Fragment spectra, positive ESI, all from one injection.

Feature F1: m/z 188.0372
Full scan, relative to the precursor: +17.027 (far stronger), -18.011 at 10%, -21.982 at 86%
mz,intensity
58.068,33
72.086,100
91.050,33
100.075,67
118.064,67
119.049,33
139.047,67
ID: Ion formula probably C7H10NO3S+. Another ion of the same compound would help confirm this. Much of the strong signal is not assigned to this ion. Eluted at 3.8 min.

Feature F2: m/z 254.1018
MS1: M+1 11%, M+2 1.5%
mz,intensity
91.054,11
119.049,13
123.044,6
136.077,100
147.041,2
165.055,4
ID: Ion formula probably C12H16NO5+. Another ion of the same compound would help confirm this. Much of the strong signal is not assigned to this ion. Eluted at 3.8 min.

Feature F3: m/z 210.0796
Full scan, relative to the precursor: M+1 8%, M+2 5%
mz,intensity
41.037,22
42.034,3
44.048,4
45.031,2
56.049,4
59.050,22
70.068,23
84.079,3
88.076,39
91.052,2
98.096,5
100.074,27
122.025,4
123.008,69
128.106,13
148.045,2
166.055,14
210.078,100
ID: [M+H]+ of C7H15NO4S, probably 3[N-Morpholino]propane sulfonic acid, O=S(=O)(O)CCCN1CCOCC1. Eluted at 3.8 min.

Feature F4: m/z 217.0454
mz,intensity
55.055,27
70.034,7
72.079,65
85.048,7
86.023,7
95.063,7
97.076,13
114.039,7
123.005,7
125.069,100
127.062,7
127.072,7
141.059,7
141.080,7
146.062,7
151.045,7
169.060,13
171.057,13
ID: Ion formula probably C8H11N2O3S+. What was isolated is the M+2 isotope of that ion. (p = 0.71) The spectrum may be mixed. Eluted at 3.8 min.

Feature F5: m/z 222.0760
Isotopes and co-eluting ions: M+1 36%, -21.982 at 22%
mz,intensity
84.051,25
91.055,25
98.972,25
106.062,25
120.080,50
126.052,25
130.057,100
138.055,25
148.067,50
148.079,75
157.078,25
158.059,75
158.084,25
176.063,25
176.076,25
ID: Neutral losses: CH2O2 + H2O to 158.059. Small ions: 91.055 C7H7+. No confident formula. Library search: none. Eluted at 3.8 min.

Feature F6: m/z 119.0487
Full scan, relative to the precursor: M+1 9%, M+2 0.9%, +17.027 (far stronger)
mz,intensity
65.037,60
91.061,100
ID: Ion formula probably C8H7O+. May be an in-source fragment. Much of the strong signal is not assigned to this ion. Eluted at 3.8 min.

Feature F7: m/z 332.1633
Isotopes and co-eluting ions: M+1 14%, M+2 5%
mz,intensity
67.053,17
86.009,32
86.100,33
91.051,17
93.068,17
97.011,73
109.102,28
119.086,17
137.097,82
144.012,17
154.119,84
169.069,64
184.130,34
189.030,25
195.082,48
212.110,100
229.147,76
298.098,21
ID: Small ions: 137.097 C9H13O+, 119.086 C9H11+, 109.102 C8H13+. No confident formula. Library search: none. Eluted at 3.8 min.

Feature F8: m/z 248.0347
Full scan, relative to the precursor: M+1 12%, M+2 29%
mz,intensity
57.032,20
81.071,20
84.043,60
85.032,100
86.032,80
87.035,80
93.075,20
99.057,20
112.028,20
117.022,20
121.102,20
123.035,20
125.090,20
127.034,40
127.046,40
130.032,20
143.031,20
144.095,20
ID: The ion is C7H15KNO4S+. Another ion of the same compound would help confirm this. Eluted at 3.8 min.

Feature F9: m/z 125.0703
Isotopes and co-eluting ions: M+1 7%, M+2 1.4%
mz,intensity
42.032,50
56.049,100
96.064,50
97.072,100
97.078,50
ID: The ion is C6H9N2O+. A better scan would help confirm this. Eluted at 3.9 min.

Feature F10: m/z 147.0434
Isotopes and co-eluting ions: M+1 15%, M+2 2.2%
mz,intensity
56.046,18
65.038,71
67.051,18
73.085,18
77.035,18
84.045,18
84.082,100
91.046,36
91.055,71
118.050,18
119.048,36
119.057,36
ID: Neutral losses: CO to 119.048. Small ions: 84.045 C4H6NO+. No confident formula. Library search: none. Eluted at 3.9 min.

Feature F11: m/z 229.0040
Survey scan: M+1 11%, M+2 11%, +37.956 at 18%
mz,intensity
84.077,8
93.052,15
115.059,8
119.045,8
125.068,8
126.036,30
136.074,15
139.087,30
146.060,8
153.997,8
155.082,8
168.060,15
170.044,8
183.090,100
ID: The ion is C6H10KN2O3S+. Another ion of the same compound would help confirm this. Much of the strong signal is not assigned to this ion. Eluted at 3.9 min.

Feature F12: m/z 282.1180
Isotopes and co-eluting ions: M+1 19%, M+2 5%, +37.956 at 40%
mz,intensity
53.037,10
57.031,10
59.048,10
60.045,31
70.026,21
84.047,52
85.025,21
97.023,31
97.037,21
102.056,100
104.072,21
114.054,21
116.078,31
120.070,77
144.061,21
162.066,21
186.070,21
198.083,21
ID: Neutral losses: C6H12O6 to 102.056. Small ions: 104.072 C4H10NO2+, 102.056 C4H8NO2+, 60.045 C2H6NO+, 59.048 C3H7O+. No confident formula. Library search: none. Eluted at 3.9 min.

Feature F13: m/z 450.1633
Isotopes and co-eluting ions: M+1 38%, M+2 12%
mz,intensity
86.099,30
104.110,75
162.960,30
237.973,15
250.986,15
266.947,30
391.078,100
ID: Ion formula probably C17H34KNO8P+. Another ion of the same compound would help confirm this. Much of the strong signal is not assigned to this ion. Eluted at 3.9 min.

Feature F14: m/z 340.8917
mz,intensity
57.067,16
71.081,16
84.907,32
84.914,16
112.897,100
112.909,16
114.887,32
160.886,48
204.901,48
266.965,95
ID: Reads as inorganic or metal-containing ion. (p = 0.65) The spectrum may be mixed. Eluted at 3.9 min.

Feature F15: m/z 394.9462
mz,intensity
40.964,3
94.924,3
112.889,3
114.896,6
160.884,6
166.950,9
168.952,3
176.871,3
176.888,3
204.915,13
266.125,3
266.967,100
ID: Reads as inorganic or metal-containing ion. (p = 0.65). Eluted at 3.9 min.

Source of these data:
Source: Homo sapiens
Acquired on: ABI Sciex 6600 TripleTOF
Run details: genotype: circLARP2 knockout; material: Cultured cells; strain: PLC/PRF/5 (PLC) hepatocellular carcinoma cell line; chromatography: HILIC; ACQUITY UPLC BEH Amide (100 x 2.1mm,1.7um)
Title: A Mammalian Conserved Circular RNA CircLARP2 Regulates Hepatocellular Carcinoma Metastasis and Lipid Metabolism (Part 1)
